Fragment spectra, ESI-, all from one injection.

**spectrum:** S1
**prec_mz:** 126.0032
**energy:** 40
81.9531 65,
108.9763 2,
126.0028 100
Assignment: Likely inorganic or metal-containing ion. Eluted at 244 s.

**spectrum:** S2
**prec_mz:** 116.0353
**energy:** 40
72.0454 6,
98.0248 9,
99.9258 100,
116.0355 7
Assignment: The ion is C4H6NO3-. The spectrum may be mixed. Eluted at 239 s.

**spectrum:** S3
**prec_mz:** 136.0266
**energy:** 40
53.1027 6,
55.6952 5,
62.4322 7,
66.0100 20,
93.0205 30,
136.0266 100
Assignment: C4H2N5O-; most likely C4H3N5O as [M-H]-. No structure assigned. Eluted at 256 s.

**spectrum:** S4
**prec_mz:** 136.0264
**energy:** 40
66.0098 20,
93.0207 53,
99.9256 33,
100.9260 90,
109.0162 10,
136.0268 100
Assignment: C4H2N5O-; most likely C4H3N5O as [M-H]-. No structure assigned. The spectrum may be mixed. Eluted at 240 s.

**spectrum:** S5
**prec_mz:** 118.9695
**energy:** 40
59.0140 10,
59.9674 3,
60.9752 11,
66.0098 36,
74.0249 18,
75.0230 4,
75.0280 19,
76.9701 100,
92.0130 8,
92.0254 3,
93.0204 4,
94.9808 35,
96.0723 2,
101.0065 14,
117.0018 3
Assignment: Likely inorganic or metal-containing ion. The spectrum may be mixed. Eluted at 256 s.

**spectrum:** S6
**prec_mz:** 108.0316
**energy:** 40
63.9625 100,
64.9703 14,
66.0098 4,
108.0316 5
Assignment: Best ion formula, uncertain: C3H2N5-. A better scan would help confirm this. Much of the strong signal is not assigned to this ion. The spectrum may be mixed. Eluted at 254 s.

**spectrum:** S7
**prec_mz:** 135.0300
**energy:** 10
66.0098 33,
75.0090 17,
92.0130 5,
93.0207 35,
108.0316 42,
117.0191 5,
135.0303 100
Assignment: The ion is C4H7O5-. The spectrum may be mixed. Eluted at 249 s.

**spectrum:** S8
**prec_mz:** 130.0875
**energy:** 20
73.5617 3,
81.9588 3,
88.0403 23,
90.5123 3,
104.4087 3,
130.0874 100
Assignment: The ion is C6H12NO2-. Class: Carboxylic acids and derivatives. A better scan would help confirm this. Eluted at 245 s.
Fragment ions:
130.0874: precursor
88.0403: C3H6NO2- (loss of C3H6)

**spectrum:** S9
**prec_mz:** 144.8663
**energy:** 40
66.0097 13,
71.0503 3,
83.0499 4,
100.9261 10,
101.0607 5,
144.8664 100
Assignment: No confident match or formula. The spectrum may be mixed. Eluted at 237 s.

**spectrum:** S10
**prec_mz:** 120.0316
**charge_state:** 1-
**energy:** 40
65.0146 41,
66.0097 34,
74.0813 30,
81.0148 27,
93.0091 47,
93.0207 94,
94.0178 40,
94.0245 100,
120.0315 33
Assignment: C4H2N5-; most likely C4H3N5 as [M-H]-. No structure assigned. Much of the strong signal is not assigned to this ion. Eluted at 242 s.

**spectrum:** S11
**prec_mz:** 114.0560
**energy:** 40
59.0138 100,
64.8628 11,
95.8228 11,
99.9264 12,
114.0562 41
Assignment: The ion is C5H8NO2-. A better scan would help confirm this. Eluted at 244 s.
Fragment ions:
114.0562: precursor
59.0138: C2H3O2- (loss of C3H5N)

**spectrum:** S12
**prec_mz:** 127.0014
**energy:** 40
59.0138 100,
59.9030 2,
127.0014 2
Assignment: [M+Na-2H]- of C3H6O4; best candidate, uncertain: Glyceric acid, O=C(O)C(O)CO. Another ion of the same compound would help confirm this. Eluted at 242 s.
Fragment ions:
127.0014: precursor
59.0138: C2H3O2- (loss of CHNaO2)

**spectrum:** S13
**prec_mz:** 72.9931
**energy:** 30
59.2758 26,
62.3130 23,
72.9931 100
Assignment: Best ion formula, uncertain: C2HO3-. Another ion of the same compound would help confirm this. The spectrum may be mixed. Eluted at 237 s.

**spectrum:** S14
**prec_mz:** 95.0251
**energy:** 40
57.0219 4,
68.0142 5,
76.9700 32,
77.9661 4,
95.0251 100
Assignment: Best ion formula, uncertain: C4H3N2O-. Eluted at 237 s.

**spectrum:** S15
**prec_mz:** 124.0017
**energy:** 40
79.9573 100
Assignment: Likely inorganic or metal-containing ion. The spectrum may be mixed. Eluted at 243 s.

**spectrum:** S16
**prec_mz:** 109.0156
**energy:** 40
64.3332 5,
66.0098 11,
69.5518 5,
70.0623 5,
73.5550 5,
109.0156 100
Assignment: The ion is C3HN4O-. A better scan would help confirm this. Eluted at 249 s.

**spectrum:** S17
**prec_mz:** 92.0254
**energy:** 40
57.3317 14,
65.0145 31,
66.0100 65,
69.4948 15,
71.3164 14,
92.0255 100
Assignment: C4H2N3-; most likely C4H3N3 as [M-H]-. No structure assigned. The spectrum may be mixed. Eluted at 246 s.
Fragment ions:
92.0255: precursor
65.0145: C3HN2- (loss of HCN)

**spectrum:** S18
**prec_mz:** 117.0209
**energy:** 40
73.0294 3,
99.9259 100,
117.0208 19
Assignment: Likely inorganic or metal-containing ion. The spectrum may be mixed. Eluted at 239 s.

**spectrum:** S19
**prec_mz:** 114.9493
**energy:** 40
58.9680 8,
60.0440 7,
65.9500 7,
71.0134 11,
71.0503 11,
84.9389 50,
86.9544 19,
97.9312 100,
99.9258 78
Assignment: Likely inorganic or metal-containing ion. The spectrum may be mixed. Eluted at 238 s.

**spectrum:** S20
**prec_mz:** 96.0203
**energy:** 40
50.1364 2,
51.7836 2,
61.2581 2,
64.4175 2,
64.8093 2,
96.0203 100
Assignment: The ion is C3H2N3O-. A better scan would help confirm this. Eluted at 236 s.

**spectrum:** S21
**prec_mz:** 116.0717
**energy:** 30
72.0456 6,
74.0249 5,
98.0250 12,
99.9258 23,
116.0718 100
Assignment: C5H10NO2-; most likely C5H11NO2 as [M-H]-. No structure assigned. Eluted at 238 s.

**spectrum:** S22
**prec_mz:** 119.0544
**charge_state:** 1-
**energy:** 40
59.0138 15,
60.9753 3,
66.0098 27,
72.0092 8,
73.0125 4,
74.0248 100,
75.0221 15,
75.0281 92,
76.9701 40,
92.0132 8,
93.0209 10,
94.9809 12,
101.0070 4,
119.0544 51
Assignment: The ion is C4H8NO3-. What was isolated is the M+1 isotope of that ion. The spectrum may be mixed. Eluted at 248 s.

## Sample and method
Instrument: Thermo Orbitrap Exploris 120
Run type: pooled QC
Run details: material: Colon; chromatography: HILIC; Atlantis Premier BEH Z-HILIC Column (2.1 × 100 mm, 1.7 μm)
Dataset: Metabolic Flux Analysis of Glycolysis and the Pentose Phosphate Pathway Using U-¹³C-Glucose Stable Isotope Tracing in WT type and TIGAR-knockout HIEC-6 cells
